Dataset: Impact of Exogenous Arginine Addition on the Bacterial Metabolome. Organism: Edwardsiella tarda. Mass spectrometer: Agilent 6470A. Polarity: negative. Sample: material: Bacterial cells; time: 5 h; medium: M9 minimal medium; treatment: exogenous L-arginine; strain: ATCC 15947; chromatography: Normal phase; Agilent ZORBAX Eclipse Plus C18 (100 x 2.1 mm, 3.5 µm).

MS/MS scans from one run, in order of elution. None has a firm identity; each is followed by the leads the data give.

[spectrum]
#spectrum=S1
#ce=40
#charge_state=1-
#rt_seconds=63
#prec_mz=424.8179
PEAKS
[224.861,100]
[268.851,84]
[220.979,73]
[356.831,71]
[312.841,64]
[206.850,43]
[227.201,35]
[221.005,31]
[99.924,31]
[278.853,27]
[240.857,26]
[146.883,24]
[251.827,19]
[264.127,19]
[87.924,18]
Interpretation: Likely inorganic or metal-containing ion. Estimated probability 0.80.

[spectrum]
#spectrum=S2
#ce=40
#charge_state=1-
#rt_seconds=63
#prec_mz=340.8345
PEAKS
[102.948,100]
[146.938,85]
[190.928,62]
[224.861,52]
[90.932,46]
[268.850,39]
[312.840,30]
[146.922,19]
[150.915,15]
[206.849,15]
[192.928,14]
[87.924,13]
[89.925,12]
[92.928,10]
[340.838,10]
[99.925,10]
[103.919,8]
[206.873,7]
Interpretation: Likely inorganic or metal-containing ion. Estimated probability 0.80. The spectrum may be mixed.

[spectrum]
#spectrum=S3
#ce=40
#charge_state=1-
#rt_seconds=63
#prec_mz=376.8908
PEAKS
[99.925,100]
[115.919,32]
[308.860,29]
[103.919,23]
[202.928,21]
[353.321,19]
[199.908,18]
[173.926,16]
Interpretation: Likely inorganic or metal-containing ion. Estimated probability 0.80. The spectrum may be mixed.

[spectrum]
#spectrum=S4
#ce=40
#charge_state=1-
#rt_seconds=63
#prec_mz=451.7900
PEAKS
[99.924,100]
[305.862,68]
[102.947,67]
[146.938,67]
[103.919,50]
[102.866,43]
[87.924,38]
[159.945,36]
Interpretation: Likely inorganic or metal-containing ion. Estimated probability 0.80. The spectrum may be mixed.

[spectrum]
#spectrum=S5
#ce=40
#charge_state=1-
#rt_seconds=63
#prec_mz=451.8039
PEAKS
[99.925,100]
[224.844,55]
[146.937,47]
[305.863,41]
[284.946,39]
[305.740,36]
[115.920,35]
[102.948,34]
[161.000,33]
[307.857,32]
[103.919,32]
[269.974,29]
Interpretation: Likely inorganic or metal-containing ion. Estimated probability 0.65. The spectrum may be mixed.

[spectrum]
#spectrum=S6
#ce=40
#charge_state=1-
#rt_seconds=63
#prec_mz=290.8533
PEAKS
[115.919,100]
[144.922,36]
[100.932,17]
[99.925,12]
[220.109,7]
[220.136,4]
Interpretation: Likely inorganic or metal-containing ion. Estimated probability 0.80.

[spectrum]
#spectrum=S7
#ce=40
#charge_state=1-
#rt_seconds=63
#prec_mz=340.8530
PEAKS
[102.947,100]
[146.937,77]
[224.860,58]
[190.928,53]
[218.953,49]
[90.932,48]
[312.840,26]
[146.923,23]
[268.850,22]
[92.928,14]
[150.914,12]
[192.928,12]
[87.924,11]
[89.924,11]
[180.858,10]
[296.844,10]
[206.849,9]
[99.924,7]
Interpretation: Likely inorganic or metal-containing ion. Estimated probability 0.80.

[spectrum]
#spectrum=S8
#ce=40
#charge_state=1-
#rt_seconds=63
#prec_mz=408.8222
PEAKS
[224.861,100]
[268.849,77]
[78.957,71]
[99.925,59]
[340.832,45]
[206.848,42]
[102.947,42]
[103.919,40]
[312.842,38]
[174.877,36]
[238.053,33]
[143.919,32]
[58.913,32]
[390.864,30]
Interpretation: Likely inorganic or metal-containing ion. Estimated probability 0.65. The spectrum may be mixed.

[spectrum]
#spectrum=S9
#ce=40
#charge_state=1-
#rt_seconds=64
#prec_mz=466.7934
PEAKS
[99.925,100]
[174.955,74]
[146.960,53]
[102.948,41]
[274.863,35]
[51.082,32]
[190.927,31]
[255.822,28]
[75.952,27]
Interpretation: Likely inorganic or metal-containing ion. Estimated probability 0.80.

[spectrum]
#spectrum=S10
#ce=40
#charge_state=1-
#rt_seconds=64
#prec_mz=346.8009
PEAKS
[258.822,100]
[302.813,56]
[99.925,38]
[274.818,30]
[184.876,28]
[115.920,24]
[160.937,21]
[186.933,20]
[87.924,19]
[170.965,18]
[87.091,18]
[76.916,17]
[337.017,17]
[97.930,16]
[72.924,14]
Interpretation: Likely inorganic or metal-containing ion. Estimated probability 0.80.

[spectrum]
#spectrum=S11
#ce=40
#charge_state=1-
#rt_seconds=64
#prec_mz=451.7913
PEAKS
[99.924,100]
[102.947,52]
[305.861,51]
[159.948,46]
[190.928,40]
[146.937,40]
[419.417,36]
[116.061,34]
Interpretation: Likely inorganic or metal-containing ion. Estimated probability 0.65.

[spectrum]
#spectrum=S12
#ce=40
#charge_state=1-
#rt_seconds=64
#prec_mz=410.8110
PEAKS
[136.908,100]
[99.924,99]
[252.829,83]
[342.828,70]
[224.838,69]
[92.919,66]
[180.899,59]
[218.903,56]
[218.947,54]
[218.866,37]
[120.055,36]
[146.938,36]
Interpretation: Likely inorganic or metal-containing ion. Estimated probability 0.80. The spectrum may be mixed.

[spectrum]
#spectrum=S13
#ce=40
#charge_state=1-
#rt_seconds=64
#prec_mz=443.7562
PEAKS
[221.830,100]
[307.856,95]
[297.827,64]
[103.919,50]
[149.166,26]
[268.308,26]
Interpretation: Likely inorganic or metal-containing ion. Estimated probability 0.65. The spectrum may be mixed.

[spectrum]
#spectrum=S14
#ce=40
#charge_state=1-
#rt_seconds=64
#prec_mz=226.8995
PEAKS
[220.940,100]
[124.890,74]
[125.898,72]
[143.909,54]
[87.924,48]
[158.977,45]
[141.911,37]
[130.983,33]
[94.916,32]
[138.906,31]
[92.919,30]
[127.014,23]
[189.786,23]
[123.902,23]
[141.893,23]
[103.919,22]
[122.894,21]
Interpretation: Likely inorganic or metal-containing ion. Estimated probability 0.80.

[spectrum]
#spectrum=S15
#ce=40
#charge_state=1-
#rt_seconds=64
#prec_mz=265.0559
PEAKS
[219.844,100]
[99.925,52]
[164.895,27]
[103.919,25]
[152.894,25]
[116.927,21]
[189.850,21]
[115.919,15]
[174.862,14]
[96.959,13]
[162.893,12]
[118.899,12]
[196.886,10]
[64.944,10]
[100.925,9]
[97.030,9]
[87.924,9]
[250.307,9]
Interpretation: Likely inorganic or metal-containing ion. Estimated probability 0.80.
